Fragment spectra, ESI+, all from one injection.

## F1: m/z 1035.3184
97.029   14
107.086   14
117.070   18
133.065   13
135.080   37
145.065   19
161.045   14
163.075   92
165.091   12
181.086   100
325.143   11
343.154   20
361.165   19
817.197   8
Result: By mass alone: 117.070 C9H9+, 107.086 C8H11+, 97.029 C5H5O2+. tR 5.6 min.

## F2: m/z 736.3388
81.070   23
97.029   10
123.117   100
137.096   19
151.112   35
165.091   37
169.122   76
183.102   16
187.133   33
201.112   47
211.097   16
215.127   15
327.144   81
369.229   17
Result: Tentative composition C33H54NO17+. Confidence 0.68. tR 5.6 min.
Peaks: 81.070 = C6H9+ | 97.029 = C5H5O2+ | 123.117 = C9H15+ | 137.096 = C9H13O+ | 151.112 = C10H15O+ | 165.091 = C10H13O2+ | 169.122 = C10H17O2+ | 183.102 = C10H15O3+ | 187.133 = C10H19O3+ | 201.112 = C10H17O4+ | 211.097 = C11H15O4+ | 369.229 = C20H33O6+

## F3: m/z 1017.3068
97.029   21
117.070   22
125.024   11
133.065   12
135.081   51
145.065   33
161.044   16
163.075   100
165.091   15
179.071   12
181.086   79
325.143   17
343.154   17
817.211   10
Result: By mass alone: 125.024 C6H5O3+, 117.070 C9H9+, 97.029 C5H5O2+. tR 5.6 min.

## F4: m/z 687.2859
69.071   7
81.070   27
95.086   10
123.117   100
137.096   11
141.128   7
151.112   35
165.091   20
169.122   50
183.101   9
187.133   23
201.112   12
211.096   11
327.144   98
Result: By mass alone: 137.096 C9H13O+, 123.117 C9H15+, 95.086 C7H11+, 81.070 C6H9+, 69.071 C5H9+. tR 5.6 min.

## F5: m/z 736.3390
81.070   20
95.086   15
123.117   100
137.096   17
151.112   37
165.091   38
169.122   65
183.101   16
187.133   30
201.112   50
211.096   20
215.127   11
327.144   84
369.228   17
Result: Tentative composition C33H54NO17+. Confidence 0.68. tR 5.6 min.
Peaks: 81.070 = C6H9+ | 95.086 = C7H11+ | 123.117 = C9H15+ | 137.096 = C9H13O+ | 151.112 = C10H15O+ | 165.091 = C10H13O2+ | 169.122 = C10H17O2+ | 187.133 = C10H19O3+ | 201.112 = C10H17O4+ | 211.096 = C11H15O4+ | 369.228 = C20H33O6+

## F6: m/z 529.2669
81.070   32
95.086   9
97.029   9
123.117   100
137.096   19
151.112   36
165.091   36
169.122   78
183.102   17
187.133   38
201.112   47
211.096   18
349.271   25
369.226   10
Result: Likely formula C26H40O11 ([M+H]+, ion C26H41O11+). Confidence 0.81. tR 5.6 min.
Peaks: 81.070 = C6H9+ | 95.086 = C7H11+ | 97.029 = C5H5O2+ | 123.117 = C9H15+ | 137.096 = C9H13O+ | 151.112 = C10H15O+ | 165.091 = C10H13O2+ | 169.122 = C10H17O2+ | 183.102 = C10H15O3+ | 187.133 = C10H19O3+ | 201.112 = C10H17O4+

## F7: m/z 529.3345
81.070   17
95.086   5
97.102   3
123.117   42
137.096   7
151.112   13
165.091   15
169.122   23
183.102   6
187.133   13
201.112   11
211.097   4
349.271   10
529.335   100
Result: Neutral losses: C6H12O6 to 349.271. By mass alone: 123.117 C9H15+, 97.102 C7H13+, 95.086 C7H11+, 81.070 C6H9+. Candidate ion formulas, none certain: C26H50NaO9+ 0.18. tR 5.6 min.

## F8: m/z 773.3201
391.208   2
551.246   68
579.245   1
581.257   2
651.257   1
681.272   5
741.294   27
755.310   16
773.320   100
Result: Likely formula C34H54O18 ([M+Na]+, ion C34H54NaO18+). This ion alone may not settle the call. Confidence 0.73. tR 5.6 min.
Peaks: 551.246 = C26H40NaO11+ | 741.294 = C33H50NaO17+ | 755.310 = C34H52NaO17+ | 773.320 = C34H54NaO18+ precursor

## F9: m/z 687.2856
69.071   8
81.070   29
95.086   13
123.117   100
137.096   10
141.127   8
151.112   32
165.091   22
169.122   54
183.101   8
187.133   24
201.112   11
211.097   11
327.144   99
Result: By mass alone: 123.117 C9H15+, 95.086 C7H11+, 81.070 C6H9+, 69.071 C5H9+. tR 5.6 min.

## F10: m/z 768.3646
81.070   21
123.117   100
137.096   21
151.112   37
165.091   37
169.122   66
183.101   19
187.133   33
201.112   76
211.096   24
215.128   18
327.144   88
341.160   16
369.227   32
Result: Likely formula C34H54O18 ([M+NH4]+, ion C34H58NO18+). Confidence 0.79. tR 5.6 min.
Peaks: 81.070 = C6H9+ | 123.117 = C9H15+ | 137.096 = C9H13O+ | 151.112 = C10H15O+ | 165.091 = C10H13O2+ | 169.122 = C10H17O2+ | 183.101 = C10H15O3+ | 187.133 = C10H19O3+ | 201.112 = C10H17O4+ | 215.128 = C11H19O4+ | 327.144 = C16H23O7+ | 341.160 = C17H25O7+

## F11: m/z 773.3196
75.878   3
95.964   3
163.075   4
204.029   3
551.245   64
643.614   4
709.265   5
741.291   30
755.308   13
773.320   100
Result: Tentative composition C34H54NaO18+. This ion alone may not settle the call. tR 5.6 min.

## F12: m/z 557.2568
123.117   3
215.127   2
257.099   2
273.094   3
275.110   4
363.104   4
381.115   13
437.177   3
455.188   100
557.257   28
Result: Likely formula C25H42O12 ([M+Na]+, ion C25H42NaO12+). tR 5.6 min.

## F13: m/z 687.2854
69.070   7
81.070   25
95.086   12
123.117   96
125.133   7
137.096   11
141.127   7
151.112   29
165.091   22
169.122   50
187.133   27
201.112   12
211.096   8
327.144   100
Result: By mass alone: 125.133 C9H17+, 123.117 C9H15+, 95.086 C7H11+, 81.070 C6H9+, 69.070 C5H9+. tR 5.6 min.

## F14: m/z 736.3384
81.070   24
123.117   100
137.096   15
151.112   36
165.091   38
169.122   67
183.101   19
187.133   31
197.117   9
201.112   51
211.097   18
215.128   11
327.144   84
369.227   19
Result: Tentative composition C33H54NO17+. Confidence 0.68. tR 5.6 min.
Peaks: 81.070 = C6H9+ | 123.117 = C9H15+ | 137.096 = C9H13O+ | 151.112 = C10H15O+ | 165.091 = C10H13O2+ | 169.122 = C10H17O2+ | 187.133 = C10H19O3+ | 197.117 = C11H17O3+ | 201.112 = C10H17O4+ | 211.097 = C11H15O4+ | 369.227 = C20H33O6+

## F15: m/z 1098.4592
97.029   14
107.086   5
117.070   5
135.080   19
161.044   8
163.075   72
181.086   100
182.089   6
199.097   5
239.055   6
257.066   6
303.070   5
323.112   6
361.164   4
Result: By mass alone: 117.070 C9H9+, 107.086 C8H11+, 97.029 C5H5O2+. tR 5.6 min.

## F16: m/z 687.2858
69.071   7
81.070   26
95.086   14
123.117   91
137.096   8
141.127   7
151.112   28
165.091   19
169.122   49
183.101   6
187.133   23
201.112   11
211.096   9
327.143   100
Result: By mass alone: 123.117 C9H15+, 95.086 C7H11+, 81.070 C6H9+, 69.071 C5H9+. tR 5.6 min.

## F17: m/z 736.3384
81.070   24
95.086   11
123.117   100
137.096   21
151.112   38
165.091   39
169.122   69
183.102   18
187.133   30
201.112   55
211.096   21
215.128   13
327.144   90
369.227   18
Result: Tentative composition C33H54NO17+. Confidence 0.68. tR 5.6 min.
Peaks: 81.070 = C6H9+ | 95.086 = C7H11+ | 123.117 = C9H15+ | 137.096 = C9H13O+ | 151.112 = C10H15O+ | 165.091 = C10H13O2+ | 169.122 = C10H17O2+ | 183.102 = C10H15O3+ | 187.133 = C10H19O3+ | 211.096 = C11H15O4+ | 369.227 = C20H33O6+

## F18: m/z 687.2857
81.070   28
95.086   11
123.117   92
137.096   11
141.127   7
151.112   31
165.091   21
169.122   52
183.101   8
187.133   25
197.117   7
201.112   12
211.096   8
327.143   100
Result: By mass alone: 123.117 C9H15+, 95.086 C7H11+, 81.070 C6H9+. tR 5.7 min.

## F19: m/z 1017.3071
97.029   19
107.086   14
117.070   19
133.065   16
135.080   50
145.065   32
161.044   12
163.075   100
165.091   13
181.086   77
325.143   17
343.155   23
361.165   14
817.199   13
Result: By mass alone: 117.070 C9H9+, 107.086 C8H11+, 97.029 C5H5O2+. tR 5.7 min.

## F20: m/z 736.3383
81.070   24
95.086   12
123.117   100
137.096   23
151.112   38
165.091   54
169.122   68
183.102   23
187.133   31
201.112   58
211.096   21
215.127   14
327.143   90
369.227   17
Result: Tentative composition C33H54NO17+. Confidence 0.68. tR 5.7 min.
Peaks: 81.070 = C6H9+ | 95.086 = C7H11+ | 123.117 = C9H15+ | 137.096 = C9H13O+ | 151.112 = C10H15O+ | 165.091 = C10H13O2+ | 169.122 = C10H17O2+ | 183.102 = C10H15O3+ | 187.133 = C10H19O3+ | 201.112 = C10H17O4+

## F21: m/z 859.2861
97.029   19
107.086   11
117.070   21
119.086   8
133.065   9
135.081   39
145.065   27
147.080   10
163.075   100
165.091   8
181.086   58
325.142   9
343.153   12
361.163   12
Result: Tentative composition C38H51O22+. Confidence 0.63. tR 5.7 min.
Peaks: 97.029 = C5H5O2+ | 107.086 = C8H11+ | 117.070 = C9H9+ | 119.086 = C9H11+ | 133.065 = C9H9O+ | 135.081 = C9H11O+ | 145.065 = C10H9O+ | 147.080 = C10H11O+ | 163.075 = C10H11O2+ | 181.086 = C10H13O3+

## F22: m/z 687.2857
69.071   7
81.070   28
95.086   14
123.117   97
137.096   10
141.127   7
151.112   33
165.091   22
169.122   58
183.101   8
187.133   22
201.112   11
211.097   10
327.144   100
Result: By mass alone: 123.117 C9H15+, 95.086 C7H11+, 81.070 C6H9+, 69.071 C5H9+. tR 5.7 min.

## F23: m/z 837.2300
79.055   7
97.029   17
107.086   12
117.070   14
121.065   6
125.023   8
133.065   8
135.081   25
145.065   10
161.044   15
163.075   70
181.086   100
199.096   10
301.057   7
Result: By mass alone: 117.070 C9H9+, 107.086 C8H11+, 97.029 C5H5O2+, 79.055 C6H7+. tR 5.7 min.

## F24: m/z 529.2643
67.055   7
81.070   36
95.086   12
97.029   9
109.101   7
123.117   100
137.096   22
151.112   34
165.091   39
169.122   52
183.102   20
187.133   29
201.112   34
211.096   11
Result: Likely formula C26H40O11 ([M+H]+, ion C26H41O11+). Confidence 0.81. tR 5.7 min.
Peaks: 67.055 = C5H7+ | 81.070 = C6H9+ | 95.086 = C7H11+ | 97.029 = C5H5O2+ | 109.101 = C8H13+ | 123.117 = C9H15+ | 137.096 = C9H13O+ | 151.112 = C10H15O+ | 165.091 = C10H13O2+ | 169.122 = C10H17O2+ | 183.102 = C10H15O3+ | 187.133 = C10H19O3+ | 211.096 = C11H15O4+

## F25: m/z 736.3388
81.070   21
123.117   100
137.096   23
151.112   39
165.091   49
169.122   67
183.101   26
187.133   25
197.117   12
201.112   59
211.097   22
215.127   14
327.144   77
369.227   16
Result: Tentative composition C33H54NO17+. Confidence 0.68. tR 5.7 min.
Peaks: 81.070 = C6H9+ | 123.117 = C9H15+ | 137.096 = C9H13O+ | 151.112 = C10H15O+ | 165.091 = C10H13O2+ | 169.122 = C10H17O2+ | 183.101 = C10H15O3+ | 187.133 = C10H19O3+ | 197.117 = C11H17O3+ | 201.112 = C10H17O4+ | 211.097 = C11H15O4+ | 369.227 = C20H33O6+

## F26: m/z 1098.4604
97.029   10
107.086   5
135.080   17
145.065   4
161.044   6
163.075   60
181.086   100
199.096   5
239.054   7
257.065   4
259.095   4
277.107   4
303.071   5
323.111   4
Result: By mass alone: 107.086 C8H11+, 97.029 C5H5O2+. tR 5.7 min.

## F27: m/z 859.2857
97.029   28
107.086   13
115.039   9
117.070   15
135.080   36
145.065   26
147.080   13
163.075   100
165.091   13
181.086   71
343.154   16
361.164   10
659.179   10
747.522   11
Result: Tentative composition C38H51O22+. Confidence 0.63. tR 5.7 min.
Peaks: 97.029 = C5H5O2+ | 107.086 = C8H11+ | 115.039 = C5H7O3+ | 117.070 = C9H9+ | 135.080 = C9H11O+ | 145.065 = C10H9O+ | 147.080 = C10H11O+ | 163.075 = C10H11O2+ | 165.091 = C10H13O2+ | 181.086 = C10H13O3+ | 343.154 = C20H23O5+

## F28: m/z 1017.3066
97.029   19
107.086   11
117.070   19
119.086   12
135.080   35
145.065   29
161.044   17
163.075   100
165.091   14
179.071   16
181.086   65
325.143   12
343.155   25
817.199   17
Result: By mass alone: 119.086 C9H11+, 117.070 C9H9+, 107.086 C8H11+, 97.029 C5H5O2+. tR 5.7 min.

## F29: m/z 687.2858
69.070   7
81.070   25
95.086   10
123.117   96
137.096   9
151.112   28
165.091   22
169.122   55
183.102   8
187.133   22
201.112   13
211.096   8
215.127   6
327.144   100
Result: By mass alone: 123.117 C9H15+, 95.086 C7H11+, 81.070 C6H9+, 69.070 C5H9+. tR 5.7 min.

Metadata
Organism: Valeriana officinalis
Instrument: Orbitrap Fusion
Run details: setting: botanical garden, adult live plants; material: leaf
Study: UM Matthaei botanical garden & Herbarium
